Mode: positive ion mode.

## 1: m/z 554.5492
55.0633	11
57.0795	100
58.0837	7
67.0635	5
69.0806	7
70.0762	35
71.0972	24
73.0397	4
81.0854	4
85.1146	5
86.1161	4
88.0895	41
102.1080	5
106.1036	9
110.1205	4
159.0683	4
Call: Ion formula probably C35H72NO3+. A better scan would help confirm this. Much of the strong signal is not assigned to this ion. RT = 151 s

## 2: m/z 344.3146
55.0512	8
57.0698	43	C4H9+
58.0744	5
67.0529	20	C5H7+
68.0483	5	C4H6N+
70.0651	100	C4H8N+
88.0729	50
109.0611	5
111.0820	9
117.0663	8
189.0729	5
221.9543	11
275.2930	7
Call: Likely formula C20H41NO3 ([M+H]+, ion C20H42NO3+). A better scan would help confirm this. RT = 152 s

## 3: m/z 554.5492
55.0544	16	C4H7+
57.0694	100	C4H9+
58.0725	7
69.0705	4	C5H9+
70.0646	36
71.0665	5
71.0847	27	C5H11+
81.0689	7	C6H9+
85.1002	8	C6H13+
88.0749	32
89.0617	4
102.0895	6
103.0757	4	C5H11O2+
Call: Ion formula probably C35H72NO3+. RT = 153 s

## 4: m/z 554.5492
55.0530	14	C4H7+
57.0695	100	C4H9+
58.0634	7
70.0638	38
71.0848	25	C5H11+
83.0858	6	C6H11+
85.0991	11
88.0753	30
95.0838	6	C7H11+
102.0920	16
106.0843	6
Call: Ion formula probably C35H72NO3+. RT = 156 s

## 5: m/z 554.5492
55.0530	14	C4H7+
57.0691	100	C4H9+
58.0727	4
67.0531	4	C5H7+
69.0704	10	C5H9+
70.0638	47
71.0849	29	C5H11+
73.0261	13
76.0441	4
85.1008	8	C6H13+
88.0737	35
95.0848	5	C7H11+
102.0909	6
106.0857	9
Call: Ion formula probably C35H72NO3+. RT = 158 s

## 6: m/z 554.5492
55.0548	11	C4H7+
57.0695	100	C4H9+
58.0720	13
67.0526	7	C5H7+
69.0681	13	C5H9+
70.0646	38
71.0845	17	C5H11+
79.0526	9	C6H7+
81.0684	5	C6H9+
85.1004	8	C6H13+
88.0740	45
95.0824	8
102.0882	6
330.7672	4
460.1797	5
Call: Ion formula probably C35H72NO3+. RT = 159 s

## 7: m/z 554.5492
55.0531	18	C4H7+
57.0326	4	C3H5O+
57.0696	100	C4H9+
58.0692	11
67.0544	7	C5H7+
69.0686	11	C5H9+
70.0652	43
71.0849	37	C5H11+
83.0866	7	C6H11+
85.0993	7	C6H13+
88.0741	27
93.0704	6	C7H9+
102.0904	10
106.0846	6
109.0981	4
Call: Ion formula probably C35H72NO3+. RT = 160 s

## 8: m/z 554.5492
53.0372	5	C4H5+
55.0535	15	C4H7+
57.0697	100	C4H9+
58.0726	6
69.0701	10	C5H9+
70.0654	66
71.0854	29	C5H11+
73.0308	7
81.0690	4	C6H9+
83.0831	5
85.0985	8
88.0772	23
102.0907	7
106.0862	5
Call: Ion formula probably C35H72NO3+. RT = 161 s

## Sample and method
Sample origin: Antarctic bacteria
Mass spectrometer: Agilent QTOF
Sample metadata: medium: YES
Study: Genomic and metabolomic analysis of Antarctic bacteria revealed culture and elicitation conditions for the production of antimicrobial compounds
